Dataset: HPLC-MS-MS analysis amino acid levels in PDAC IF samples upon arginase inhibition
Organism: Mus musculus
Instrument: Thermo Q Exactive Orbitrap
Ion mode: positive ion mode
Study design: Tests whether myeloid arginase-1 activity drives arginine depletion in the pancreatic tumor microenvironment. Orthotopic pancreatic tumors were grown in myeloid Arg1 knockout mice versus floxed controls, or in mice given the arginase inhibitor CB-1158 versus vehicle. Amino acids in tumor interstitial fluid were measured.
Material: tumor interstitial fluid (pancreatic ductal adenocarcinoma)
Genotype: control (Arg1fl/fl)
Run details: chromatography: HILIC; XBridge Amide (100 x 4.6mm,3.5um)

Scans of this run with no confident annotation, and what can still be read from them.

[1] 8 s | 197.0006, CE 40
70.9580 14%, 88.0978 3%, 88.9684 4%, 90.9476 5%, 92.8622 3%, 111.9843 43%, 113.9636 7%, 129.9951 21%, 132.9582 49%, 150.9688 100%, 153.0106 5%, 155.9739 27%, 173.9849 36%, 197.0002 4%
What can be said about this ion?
Likely inorganic or metal-containing ion. Confidence 0.80.

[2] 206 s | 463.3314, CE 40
57.0702 4%, 71.0857 3%, 239.0815 16% (C14H11N2O2+), 251.0816 100% (C15H11N2O2+), 252.0894 6%, 294.1367 2%, 322.1680 2%, 334.1795 2%, 350.1986 6%, 351.2066 14% (C22H27N2O2+)
Identity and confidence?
[M+H]+ of C30H42N2O2; a weak lead is 1,4-bis(octylamino)anthracene-9,10-dione, CCCCCCCCNc1ccc(NCCCCCCCC)c2c1C(=O)c1ccccc1C2=O or something close to it. Confidence 0.52.
Structure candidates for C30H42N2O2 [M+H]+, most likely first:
  0.26 1,4-bis(octylamino)anthracene-9,10-dione, CCCCCCCCNc1ccc(NCCCCCCCC)c2c1C(=O)c1ccccc1C2=O
  0.26 1,4-bis(2-ethylhexylamino)anthracene-9,10-dione, CCCCC(CC)CNc1ccc(NCC(CC)CCCC)c2c1C(=O)c1ccccc1C2=O
  0.48 not listed

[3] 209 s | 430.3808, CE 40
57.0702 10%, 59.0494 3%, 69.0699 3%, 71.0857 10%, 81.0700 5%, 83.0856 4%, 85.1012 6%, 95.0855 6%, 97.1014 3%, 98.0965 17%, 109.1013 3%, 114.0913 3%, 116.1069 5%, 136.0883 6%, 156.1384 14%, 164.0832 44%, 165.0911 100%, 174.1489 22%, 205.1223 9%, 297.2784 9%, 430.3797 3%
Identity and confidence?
Fragments with one fitting formula: 174.1489 C9H20NO2+, 165.0911 C10H13O2+, 156.1384 C9H18NO+, 116.1069 C6H14NO+, 98.0965 C6H12N+, 95.0855 C7H11+, 85.1012 C6H13+, 71.0857 C5H11+, 57.0702 C4H9+.

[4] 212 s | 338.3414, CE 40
55.0546 43% (C4H7+), 57.0702 81% (C4H9+), 67.0544 25% (C5H7+), 69.0700 100% (C5H9+), 71.0856 46% (C5H11+), 72.0808 10% (C4H10N+), 79.0543 12% (C6H7+), 81.0699 44% (C6H9+), 83.0855 98% (C6H11+), 85.1012 28% (C6H13+), 86.0601 14% (C4H8NO+), 93.0699 22% (C7H9+), 95.0856 49% (C7H11+), 97.0648 22% (C6H9O+), 97.1012 80% (C7H13+), 100.0757 26% (C5H10NO+), 107.0856 23% (C8H11+), 109.1011 27% (C8H13+), 111.0805 22% (C7H11O+), 111.1171 23% (C8H15+), 114.0916 24% (C6H12NO+), 121.1013 29% (C9H13+), 123.1169 11% (C9H15+), 125.0960 12% (C8H13O+), 128.1073 10% (C7H14NO+), 135.1169 21% (C10H15+), 139.1115 10% (C9H15O+), 149.1325 16% (C11H17+)
Best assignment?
Ion C22H44NO+, likely [M+H]+ of C22H43NO; structure open. Confidence 0.89.

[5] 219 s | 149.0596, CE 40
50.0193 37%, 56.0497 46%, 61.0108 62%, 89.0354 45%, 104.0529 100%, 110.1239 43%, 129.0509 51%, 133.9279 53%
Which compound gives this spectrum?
Ion formula probably C9H9O2+. This scan alone may not settle the call. Some main peaks are unassigned, so the spectrum may be mixed.

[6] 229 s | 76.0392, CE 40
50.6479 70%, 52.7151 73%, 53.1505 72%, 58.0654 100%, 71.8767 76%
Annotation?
Ion formula probably C2H6NO2+. This scan alone may not settle the call. Some main peaks are unassigned, so the spectrum may be mixed.

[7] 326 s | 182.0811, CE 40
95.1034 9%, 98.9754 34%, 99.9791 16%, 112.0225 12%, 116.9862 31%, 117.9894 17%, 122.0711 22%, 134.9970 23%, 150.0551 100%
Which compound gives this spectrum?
Ion formula probably C9H12NO3+. Some main peaks are unassigned, so the spectrum may be mixed. The spectrum may be mixed.

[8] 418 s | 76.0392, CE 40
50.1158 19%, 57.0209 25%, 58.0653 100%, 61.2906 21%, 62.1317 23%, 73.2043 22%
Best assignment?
The ion is C2H6NO2+. This scan alone may not settle the call. Some main peaks are unassigned, so the spectrum may be mixed.

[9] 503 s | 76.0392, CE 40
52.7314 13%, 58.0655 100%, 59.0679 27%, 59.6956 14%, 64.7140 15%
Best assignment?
Ion formula probably C2H6NO2+. Some main peaks are unassigned, so the spectrum may be mixed.

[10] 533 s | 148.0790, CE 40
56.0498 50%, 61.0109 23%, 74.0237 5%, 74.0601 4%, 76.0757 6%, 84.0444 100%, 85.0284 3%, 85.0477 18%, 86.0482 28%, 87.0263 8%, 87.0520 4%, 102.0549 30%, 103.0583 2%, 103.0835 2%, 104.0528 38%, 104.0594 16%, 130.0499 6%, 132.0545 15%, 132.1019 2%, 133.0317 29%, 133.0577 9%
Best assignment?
[M+H]+ of C5H10N2O3, probably Glutamine, NC(=O)CCC(N)C(=O)O. Class: Carboxylic acids and derivatives. What was isolated is the M+1 isotope of that ion. Confidence 0.75. The spectrum may be mixed.

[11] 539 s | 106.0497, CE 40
60.0447 100% (C2H6NO+ (loss of CH2O2)), 70.0289 3%, 70.0653 3%, 88.0393 14% (C3H6NO2+ (loss of H2O)), 106.0498 5% (precursor)
Identity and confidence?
[M+H]+ of C3H7NO3, probably SERINE, NC(CO)C(=O)O. Class: Carboxylic acids and derivatives. Confidence 0.84.
Structure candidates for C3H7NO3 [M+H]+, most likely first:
  0.84 SERINE, NC(CO)C(=O)O
  0.16 not listed

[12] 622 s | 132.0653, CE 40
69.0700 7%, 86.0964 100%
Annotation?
The ion is C5H10NO3+. This scan alone may not settle the call. Some main peaks are unassigned, so the spectrum may be mixed. The spectrum may be mixed.
